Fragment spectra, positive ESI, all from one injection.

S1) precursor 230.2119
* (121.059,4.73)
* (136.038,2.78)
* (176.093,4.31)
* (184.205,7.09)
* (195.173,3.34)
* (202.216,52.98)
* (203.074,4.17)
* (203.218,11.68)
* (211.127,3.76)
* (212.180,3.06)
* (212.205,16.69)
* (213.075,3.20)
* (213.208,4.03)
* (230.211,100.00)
Ion C13H28NO2+, likely [M+H]+ of C13H27NO2; structure open. This scan alone may not settle the call. Confidence 0.87. Observed at 5.2 min.

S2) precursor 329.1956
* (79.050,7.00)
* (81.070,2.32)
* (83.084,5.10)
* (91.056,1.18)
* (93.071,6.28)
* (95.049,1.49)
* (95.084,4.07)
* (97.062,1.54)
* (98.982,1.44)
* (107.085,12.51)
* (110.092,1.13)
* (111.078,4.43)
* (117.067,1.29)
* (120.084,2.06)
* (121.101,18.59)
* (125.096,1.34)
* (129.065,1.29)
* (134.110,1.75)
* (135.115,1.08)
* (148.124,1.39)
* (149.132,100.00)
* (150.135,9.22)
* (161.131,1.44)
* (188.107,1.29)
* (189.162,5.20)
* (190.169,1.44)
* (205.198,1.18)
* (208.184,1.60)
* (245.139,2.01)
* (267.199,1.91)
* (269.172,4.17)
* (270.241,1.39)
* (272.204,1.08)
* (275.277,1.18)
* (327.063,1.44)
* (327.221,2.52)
Ion C17H29O6+, likely [M+H]+ of C17H28O6; structure open. This scan alone may not settle the call. Confidence 0.88. Observed at 5.2 min.

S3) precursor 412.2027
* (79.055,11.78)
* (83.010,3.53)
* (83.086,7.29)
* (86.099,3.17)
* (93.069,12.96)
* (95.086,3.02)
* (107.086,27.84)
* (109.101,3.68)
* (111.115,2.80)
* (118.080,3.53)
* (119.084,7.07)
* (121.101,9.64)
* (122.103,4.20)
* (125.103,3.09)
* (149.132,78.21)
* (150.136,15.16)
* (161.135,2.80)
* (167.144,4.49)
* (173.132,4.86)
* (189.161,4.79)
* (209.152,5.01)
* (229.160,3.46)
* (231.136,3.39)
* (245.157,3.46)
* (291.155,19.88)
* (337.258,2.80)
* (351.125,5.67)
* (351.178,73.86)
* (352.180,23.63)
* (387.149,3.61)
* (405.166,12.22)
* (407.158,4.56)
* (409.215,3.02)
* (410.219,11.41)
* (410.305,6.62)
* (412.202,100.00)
Ion C19H32NaO8+, likely [M+Na]+ of C19H32O8; structure open. The selected precursor is its M+1 isotope peak. Confidence 0.91. Observed at 5.2 min.

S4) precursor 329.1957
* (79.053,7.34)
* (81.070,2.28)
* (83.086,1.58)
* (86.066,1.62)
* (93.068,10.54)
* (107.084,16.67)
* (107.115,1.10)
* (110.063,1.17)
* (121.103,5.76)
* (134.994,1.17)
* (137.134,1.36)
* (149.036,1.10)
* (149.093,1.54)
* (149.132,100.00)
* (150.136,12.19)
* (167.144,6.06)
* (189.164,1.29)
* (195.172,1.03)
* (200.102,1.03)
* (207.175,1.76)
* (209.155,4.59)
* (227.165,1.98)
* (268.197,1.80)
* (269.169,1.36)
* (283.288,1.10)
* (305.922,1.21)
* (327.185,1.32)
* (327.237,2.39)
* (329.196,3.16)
Main product ions: 167.144 C11H19O+, 149.132 C11H17+, 107.084 C8H11+. Ion C17H29O6+, likely [M+H]+ of C17H28O6; structure open. Class: Carboxylic acids and derivatives. Confidence 0.90. Observed at 5.2 min.

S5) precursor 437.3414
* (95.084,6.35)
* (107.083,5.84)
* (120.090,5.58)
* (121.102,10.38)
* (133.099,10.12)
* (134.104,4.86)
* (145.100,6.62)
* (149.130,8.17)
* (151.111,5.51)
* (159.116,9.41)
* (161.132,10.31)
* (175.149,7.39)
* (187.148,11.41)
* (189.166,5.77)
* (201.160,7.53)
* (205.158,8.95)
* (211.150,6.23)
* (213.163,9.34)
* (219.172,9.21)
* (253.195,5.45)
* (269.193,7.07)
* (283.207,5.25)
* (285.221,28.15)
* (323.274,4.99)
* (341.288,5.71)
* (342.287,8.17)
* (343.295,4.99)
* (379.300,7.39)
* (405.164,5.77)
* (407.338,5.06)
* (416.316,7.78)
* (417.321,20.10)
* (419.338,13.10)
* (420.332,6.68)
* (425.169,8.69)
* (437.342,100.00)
Tentative composition C30H45O2+. Observed at 5.2 min.

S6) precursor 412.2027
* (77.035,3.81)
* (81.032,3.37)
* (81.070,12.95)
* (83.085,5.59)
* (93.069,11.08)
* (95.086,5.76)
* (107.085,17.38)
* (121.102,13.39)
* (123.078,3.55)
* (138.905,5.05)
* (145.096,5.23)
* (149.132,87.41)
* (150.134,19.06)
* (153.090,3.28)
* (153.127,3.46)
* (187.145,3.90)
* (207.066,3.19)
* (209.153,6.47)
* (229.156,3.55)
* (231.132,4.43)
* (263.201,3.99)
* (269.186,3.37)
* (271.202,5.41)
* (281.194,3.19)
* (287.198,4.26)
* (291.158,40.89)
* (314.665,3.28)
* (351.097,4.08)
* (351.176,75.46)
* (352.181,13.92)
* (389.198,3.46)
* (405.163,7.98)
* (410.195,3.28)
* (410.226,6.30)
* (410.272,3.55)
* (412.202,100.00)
Ion C19H32NaO8+, likely [M+Na]+ of C19H32O8; structure open. The selected precursor is its M+1 isotope peak. Confidence 0.76. Observed at 5.2 min.

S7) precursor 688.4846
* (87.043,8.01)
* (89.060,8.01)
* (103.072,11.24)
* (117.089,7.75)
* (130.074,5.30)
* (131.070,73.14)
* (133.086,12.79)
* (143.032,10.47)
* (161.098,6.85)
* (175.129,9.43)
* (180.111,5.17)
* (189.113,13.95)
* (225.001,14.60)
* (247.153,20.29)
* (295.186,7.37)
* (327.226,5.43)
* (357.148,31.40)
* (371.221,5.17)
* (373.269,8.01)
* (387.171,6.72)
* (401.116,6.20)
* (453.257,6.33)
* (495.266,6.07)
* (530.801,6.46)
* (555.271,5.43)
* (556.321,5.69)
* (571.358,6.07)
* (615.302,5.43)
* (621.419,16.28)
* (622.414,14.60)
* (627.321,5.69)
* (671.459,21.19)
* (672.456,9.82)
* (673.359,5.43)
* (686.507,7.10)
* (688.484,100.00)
Tentative composition C33H70NO13+. Confidence 0.63. Observed at 5.2 min.

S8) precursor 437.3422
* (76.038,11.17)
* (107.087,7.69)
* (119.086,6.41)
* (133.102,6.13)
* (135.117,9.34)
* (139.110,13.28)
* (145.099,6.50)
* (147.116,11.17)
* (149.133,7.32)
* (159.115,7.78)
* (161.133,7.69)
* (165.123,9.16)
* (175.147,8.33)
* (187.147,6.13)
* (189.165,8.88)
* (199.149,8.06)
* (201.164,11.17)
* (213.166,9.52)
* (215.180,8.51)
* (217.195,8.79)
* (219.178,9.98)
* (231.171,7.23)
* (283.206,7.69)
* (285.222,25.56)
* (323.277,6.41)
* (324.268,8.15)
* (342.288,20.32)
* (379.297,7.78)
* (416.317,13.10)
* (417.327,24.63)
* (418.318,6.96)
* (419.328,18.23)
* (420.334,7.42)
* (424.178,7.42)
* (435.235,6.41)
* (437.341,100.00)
Tentative composition C30H45O2+. Observed at 5.3 min.

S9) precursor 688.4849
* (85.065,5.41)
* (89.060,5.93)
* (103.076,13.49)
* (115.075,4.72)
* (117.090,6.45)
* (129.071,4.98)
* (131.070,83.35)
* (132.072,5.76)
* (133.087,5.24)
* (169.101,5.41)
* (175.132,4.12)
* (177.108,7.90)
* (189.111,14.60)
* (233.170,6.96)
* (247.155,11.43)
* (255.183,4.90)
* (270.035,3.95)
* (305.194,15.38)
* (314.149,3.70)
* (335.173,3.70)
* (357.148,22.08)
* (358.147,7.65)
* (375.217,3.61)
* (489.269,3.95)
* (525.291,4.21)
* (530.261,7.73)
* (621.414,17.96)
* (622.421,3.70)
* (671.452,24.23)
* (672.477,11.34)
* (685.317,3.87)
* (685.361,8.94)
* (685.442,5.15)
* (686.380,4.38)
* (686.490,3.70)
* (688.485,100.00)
Tentative composition C33H70NO13+. Confidence 0.60. Observed at 5.3 min.

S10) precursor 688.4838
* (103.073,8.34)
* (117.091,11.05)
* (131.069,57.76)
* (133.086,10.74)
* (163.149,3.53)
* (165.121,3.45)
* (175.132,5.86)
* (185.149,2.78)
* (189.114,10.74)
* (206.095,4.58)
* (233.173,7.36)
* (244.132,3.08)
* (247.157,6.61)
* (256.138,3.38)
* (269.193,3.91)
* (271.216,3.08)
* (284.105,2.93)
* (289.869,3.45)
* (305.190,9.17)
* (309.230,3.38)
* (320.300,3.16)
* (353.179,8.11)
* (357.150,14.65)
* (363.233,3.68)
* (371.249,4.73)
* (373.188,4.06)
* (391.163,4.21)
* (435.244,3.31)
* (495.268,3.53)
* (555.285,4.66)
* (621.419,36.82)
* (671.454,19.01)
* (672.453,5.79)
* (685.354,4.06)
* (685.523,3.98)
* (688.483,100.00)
Assigned ions: 671.454 C33H67O13+, 621.419 C32H61O11+, 353.179 C15H29O9+, 305.190 C22H25O+, 133.086 C6H13O3+, 117.091 C6H13O2+. Tentative composition C33H70NO13+. Confidence 0.75. Observed at 5.3 min.

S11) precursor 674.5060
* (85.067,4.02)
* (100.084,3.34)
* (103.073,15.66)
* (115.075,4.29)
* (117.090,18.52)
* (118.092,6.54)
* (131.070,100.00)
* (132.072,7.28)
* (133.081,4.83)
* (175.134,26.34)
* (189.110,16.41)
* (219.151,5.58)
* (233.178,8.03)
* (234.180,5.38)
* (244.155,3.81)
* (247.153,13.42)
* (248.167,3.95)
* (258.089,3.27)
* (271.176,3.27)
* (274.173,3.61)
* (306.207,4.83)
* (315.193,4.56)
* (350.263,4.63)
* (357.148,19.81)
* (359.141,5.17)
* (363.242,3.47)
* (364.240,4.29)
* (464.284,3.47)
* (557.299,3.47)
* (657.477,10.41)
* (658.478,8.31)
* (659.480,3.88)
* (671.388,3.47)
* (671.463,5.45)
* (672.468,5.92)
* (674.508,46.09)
[M+NH4]+ of C33H68O12; a weak lead is PPG (11), CC(O)COC(C)COC(C)COC(C)COC(C)COC(C)COC(C)COC(C)COC(C)COC(C)COC(C)CO or something close to it. This scan alone may not settle the call. Confidence 0.57. Observed at 5.3 min.
Structure candidates for C33H68O12 [M+NH4]+, most likely first: 32% PPG (11), CC(O)COC(C)COC(C)COC(C)COC(C)COC(C)COC(C)COC(C)COC(C)COC(C)COC(C)CO | 68% none of these

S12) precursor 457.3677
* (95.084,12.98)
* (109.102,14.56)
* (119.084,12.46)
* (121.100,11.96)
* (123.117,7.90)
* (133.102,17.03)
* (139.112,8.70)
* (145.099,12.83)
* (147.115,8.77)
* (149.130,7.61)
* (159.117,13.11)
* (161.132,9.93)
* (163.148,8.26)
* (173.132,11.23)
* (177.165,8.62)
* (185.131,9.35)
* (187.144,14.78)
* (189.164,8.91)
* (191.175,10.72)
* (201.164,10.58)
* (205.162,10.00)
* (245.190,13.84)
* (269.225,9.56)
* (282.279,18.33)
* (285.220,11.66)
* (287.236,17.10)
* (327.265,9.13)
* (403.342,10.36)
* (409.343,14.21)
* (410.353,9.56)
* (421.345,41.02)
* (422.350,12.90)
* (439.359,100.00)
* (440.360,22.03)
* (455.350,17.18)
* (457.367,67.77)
Main product ions: 439.359 C30H47O2+, 421.345 C30H45O+. Ion C30H49O3+, likely [M+H]+ of C30H48O3; structure open. Confidence 0.85. Observed at 5.3 min.

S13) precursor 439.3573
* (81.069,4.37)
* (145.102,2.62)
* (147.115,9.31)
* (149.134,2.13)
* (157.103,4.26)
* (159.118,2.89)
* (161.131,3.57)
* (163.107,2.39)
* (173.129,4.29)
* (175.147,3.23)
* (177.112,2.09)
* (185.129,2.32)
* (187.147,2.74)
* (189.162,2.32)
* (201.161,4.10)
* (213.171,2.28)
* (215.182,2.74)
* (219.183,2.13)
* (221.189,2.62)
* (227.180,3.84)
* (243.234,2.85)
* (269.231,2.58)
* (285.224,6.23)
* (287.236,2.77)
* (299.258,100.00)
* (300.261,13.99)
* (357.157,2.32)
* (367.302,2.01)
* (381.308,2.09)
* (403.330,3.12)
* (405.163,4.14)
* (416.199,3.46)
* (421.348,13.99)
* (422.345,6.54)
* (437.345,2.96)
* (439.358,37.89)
Tentative composition C30H47O2+. Some main peaks are unassigned, so the spectrum may be mixed. Observed at 5.3 min.

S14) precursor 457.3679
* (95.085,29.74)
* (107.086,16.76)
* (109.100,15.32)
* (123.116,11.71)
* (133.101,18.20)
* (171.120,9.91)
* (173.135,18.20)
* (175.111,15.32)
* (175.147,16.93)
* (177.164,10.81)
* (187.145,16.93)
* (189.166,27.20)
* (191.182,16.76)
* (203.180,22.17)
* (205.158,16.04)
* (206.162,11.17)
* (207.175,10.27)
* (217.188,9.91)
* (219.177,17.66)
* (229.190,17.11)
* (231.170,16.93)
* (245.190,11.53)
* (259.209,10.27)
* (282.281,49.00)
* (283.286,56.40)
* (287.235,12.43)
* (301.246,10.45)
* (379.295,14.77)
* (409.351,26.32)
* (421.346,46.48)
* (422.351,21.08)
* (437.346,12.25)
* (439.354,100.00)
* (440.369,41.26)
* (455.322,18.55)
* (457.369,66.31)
Assigned ions: 439.354 C30H47O2+, 421.346 C30H45O+, 95.085 C7H11+. The ion is C30H49O3+. Observed at 5.3 min.

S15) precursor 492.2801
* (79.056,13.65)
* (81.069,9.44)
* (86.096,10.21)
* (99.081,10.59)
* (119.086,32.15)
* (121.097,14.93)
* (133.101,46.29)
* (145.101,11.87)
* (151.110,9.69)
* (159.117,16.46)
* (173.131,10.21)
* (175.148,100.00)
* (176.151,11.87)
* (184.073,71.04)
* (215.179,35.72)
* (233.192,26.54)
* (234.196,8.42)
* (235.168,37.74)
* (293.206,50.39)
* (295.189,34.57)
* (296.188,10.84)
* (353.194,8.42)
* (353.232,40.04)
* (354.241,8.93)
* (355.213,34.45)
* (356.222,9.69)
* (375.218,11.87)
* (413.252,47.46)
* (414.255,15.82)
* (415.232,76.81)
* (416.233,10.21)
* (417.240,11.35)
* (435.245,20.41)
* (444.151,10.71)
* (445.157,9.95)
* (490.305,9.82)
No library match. No formula scored well. Small ions: 159.117 C12H15+, 145.101 C11H13+, 133.101 C10H13+, 119.086 C9H11+, 99.081 C6H11O+, 86.096 C5H12N+. Observed at 5.3 min.

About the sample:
Species: Homo sapiens
Mass spectrometer: maXis
Study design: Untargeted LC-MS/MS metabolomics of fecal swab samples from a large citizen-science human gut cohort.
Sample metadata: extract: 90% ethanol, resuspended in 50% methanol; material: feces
Project: AmericanGut3K dataset
Keywords: Fecal
